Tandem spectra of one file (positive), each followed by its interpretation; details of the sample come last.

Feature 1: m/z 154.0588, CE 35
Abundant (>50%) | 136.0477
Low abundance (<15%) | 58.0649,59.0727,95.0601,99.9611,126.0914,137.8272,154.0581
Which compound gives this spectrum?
[M+Na]+ of C4H9N3O2, probably Creatine, CN(CC(=O)O)C(=N)N. Estimated probability 0.72. Observed at 480 s.
Fragment ions: 58.0649 C3H8N+ (CHN2NaO2 lost); 136.0477 C4H7N3NaO+ (H2O lost); 154.0581 C4H9N3NaO2+ precursor
Candidates for C4H9N3O2 [M+Na]+, with the chance of each: Creatine, CN(CC(=O)O)C(=N)N 0.72; not listed 0.28

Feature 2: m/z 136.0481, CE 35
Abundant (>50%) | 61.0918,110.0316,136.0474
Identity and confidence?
Best ion formula, uncertain: C4H7N3NaO+. Another ion of the same compound would help confirm this. Estimated probability 0.79. Observed at 480 s.

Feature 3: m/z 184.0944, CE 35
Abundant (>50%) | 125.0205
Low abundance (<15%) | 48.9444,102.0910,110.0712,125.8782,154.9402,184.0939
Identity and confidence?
Best ion formula, uncertain: C7H15NNaO3+. Estimated probability 0.50. Observed at 480 s.
Fragment ions: 102.0910 C5H12NO+ (C2H3NaO2 lost); 125.0205 C4H6NaO3+ (C3H9N lost); 184.0939 C7H15NNaO3+ precursor

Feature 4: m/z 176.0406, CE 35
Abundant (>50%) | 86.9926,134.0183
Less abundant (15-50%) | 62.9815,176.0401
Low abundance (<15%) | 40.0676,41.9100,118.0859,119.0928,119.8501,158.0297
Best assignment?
Mass differences fit H2O to 158.0297. Observed at 480 s.

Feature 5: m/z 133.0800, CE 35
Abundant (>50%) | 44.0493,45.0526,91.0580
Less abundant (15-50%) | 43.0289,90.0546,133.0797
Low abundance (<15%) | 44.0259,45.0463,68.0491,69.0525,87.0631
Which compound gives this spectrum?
Composition C4H10N3O2+; not identified further. What was isolated is the M+1 isotope of that ion. Observed at 480 s.

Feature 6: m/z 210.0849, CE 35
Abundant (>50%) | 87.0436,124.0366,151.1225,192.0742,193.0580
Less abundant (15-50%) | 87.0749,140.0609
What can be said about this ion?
Best ion formula, uncertain: C7H13N3NaO3+. Likely class: Carboxylic acids and derivatives. Estimated probability 0.67. Observed at 481 s.
Fragment ions: 87.0436 C4H7O2+; 124.0366 C4H7NNaO2+ (C3H6N2O lost); 192.0742 C7H11N3NaO2+ (H2O lost); 193.0580 C7H10N2NaO3+ (NH3 lost)
Candidates for C7H13N3O3 [M+Na]+, with the chance of each: NC(CCN1CCC(=O)N1)C(=O)O (in silico) 0.19; not listed 0.81

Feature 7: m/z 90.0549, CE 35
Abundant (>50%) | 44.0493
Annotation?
Composition C3H8NO2+; not identified further. May be an in-source fragment. Estimated probability 0.97. Observed at 481 s.
Fragment ions: 44.0493 C2H6N+ (CH2O2 lost)

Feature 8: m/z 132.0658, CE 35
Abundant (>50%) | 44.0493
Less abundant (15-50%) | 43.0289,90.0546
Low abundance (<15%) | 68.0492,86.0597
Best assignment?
[M+H]+ of C5H9NO3; best candidate, uncertain: N-acetylalanine, CC(=O)NC(C)C(=O)O. Likely class: Carboxylic acids and derivatives. Estimated probability 0.62. The spectrum may be mixed. Observed at 481 s.
Fragment ions: 44.0493 C2H6N+ (C3H4O3 lost); 90.0546 C3H8NO2+ (C2H2O lost)
Candidates for C5H9NO3 [M+H]+, with the chance of each: N-acetylalanine, CC(=O)NC(C)C(=O)O 0.62; not listed 0.38

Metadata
Source: Homo sapiens
MS platform: Thermo Orbitrap Fusion Lumos Tribrid
Study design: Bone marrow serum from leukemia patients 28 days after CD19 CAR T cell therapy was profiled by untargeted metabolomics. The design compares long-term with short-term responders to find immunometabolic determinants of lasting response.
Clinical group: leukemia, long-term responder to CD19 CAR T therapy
Material: bone marrow serum
Time: day 28 after CAR T infusion
Method: HILIC positive
Treatment: CD19 CAR T cell therapy
Dataset: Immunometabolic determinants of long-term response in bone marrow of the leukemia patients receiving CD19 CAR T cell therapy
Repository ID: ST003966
